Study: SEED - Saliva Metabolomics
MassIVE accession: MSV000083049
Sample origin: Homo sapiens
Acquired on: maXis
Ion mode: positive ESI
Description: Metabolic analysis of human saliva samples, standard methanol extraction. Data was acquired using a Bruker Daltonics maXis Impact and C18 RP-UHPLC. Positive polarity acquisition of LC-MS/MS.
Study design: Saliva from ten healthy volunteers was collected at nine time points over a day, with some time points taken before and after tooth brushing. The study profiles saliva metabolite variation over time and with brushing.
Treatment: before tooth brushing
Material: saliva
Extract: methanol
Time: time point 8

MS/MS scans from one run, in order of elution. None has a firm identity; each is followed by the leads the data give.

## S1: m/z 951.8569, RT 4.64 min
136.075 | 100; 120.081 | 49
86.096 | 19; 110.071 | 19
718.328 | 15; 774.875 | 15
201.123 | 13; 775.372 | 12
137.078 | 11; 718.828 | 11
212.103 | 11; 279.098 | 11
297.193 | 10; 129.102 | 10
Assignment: Low-mass fragments fit 120.081 C8H10N+, 86.096 C5H12N+. Commonly read as 120.081 (phenylalanine immonium), 86.096 (leucine or isoleucine immonium), though other structures fit.

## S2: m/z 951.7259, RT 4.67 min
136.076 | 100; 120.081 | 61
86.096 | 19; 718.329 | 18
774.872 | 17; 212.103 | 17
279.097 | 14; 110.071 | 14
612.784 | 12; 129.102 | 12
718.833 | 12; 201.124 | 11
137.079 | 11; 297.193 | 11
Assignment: Low-mass fragments fit 120.081 C8H10N+, 110.071 C5H8N3+, 86.096 C5H12N+. Commonly read as 120.081 (phenylalanine immonium), 86.096 (leucine or isoleucine immonium), though other structures fit.

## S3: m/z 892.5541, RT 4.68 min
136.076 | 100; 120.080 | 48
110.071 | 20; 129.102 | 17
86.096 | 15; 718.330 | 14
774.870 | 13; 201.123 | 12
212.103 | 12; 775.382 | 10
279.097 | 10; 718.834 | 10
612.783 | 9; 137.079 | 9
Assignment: Low-mass fragments fit 120.080 C8H10N+, 86.096 C5H12N+. Commonly read as 120.080 (phenylalanine immonium), 86.096 (leucine or isoleucine immonium), though other structures fit.

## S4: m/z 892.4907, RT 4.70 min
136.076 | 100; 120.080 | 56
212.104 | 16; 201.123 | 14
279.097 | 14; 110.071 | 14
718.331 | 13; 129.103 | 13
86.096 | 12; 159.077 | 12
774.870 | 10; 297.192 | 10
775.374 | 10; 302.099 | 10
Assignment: Low-mass fragments fit 120.080 C8H10N+, 110.071 C5H8N3+, 86.096 C5H12N+. Commonly read as 120.080 (phenylalanine immonium), though other structures fit.

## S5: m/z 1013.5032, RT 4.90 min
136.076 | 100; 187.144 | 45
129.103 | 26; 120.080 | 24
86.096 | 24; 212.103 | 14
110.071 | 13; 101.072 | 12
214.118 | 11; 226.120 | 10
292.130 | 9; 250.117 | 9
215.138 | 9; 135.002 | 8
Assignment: Low-mass fragments fit 129.103 C6H13N2O+, 120.080 C8H10N+, 110.071 C5H8N3+, 101.072 C4H9N2O+, 86.096 C5H12N+. Commonly read as 120.080 (phenylalanine immonium), 86.096 (leucine or isoleucine immonium), though other structures fit.

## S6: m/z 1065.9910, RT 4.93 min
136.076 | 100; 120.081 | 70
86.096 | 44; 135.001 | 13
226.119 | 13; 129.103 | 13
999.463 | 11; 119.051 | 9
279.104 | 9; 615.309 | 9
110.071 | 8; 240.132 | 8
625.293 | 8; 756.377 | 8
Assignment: Low-mass fragments fit 129.103 C6H13N2O+, 120.081 C8H10N+, 110.071 C5H8N3+, 86.096 C5H12N+. Commonly read as 120.081 (phenylalanine immonium), 86.096 (leucine or isoleucine immonium), though other structures fit.

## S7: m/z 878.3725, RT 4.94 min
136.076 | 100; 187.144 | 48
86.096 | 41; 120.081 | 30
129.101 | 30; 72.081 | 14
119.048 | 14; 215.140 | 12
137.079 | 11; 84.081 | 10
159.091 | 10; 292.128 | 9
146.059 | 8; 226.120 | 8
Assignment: Low-mass fragments fit 120.081 C8H10N+, 86.096 C5H12N+, 84.081 C5H10N+, 72.081 C4H10N+. Commonly read as 120.081 (phenylalanine immonium), 86.096 (leucine or isoleucine immonium), though other structures fit.

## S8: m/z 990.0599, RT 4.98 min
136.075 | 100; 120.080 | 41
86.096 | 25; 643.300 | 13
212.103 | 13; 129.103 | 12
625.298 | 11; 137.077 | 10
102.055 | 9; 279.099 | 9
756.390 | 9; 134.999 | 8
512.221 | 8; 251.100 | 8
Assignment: Low-mass fragments fit 129.103 C6H13N2O+, 102.055 C4H8NO2+, 86.096 C5H12N+. Commonly read as 86.096 (leucine or isoleucine immonium), though other structures fit.
